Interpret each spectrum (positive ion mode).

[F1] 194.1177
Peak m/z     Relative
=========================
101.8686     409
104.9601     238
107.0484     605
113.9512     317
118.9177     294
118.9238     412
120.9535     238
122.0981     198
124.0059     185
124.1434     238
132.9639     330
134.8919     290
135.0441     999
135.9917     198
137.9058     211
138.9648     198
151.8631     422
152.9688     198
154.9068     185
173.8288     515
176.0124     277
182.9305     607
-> Best ion formula, uncertain: C11H16NO2+. This scan alone may not settle the call. Some main peaks are unassigned, so the spectrum may be mixed. The spectrum may be mixed. Observed at 23.3 min. CE 15.

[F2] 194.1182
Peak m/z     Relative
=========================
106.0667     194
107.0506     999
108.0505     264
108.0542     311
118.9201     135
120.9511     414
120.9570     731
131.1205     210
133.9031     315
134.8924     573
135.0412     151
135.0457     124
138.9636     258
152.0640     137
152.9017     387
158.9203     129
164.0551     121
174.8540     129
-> Best ion formula, uncertain: C11H16NO2+. The call may need more than this one scan. Some main peaks are unassigned, so the spectrum may be mixed. The spectrum may be mixed. Observed at 23.7 min. CE 15.

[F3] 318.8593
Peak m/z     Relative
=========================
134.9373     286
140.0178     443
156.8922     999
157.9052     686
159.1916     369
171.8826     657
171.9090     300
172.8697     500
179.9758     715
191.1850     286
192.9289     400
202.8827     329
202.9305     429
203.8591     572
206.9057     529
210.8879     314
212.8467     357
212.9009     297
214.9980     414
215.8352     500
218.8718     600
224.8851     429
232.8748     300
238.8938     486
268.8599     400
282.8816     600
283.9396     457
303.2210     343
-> Neutral losses: HPO3 to 238.8938. The spectrum may be mixed. Observed at 24.7 min. CE 15.

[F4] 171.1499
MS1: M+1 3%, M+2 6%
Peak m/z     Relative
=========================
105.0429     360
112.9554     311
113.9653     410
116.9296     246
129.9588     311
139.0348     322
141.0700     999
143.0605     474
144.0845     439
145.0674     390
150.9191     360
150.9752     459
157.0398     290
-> No annotation. Observed at 24.0 min. CE 15.

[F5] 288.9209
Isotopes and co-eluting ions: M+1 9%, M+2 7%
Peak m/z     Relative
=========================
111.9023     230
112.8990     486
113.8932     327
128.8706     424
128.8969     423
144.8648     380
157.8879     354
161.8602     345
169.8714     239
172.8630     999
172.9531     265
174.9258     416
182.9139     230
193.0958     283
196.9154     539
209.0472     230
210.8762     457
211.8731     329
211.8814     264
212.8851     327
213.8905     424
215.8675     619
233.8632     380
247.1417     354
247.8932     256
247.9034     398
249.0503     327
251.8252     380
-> Neutral losses: C2H5NO2 to 213.8905, C6H6 to 210.8762. Observed at 24.2 min. CE 15.

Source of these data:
Acquired on: Waters SYNAPT G2-S
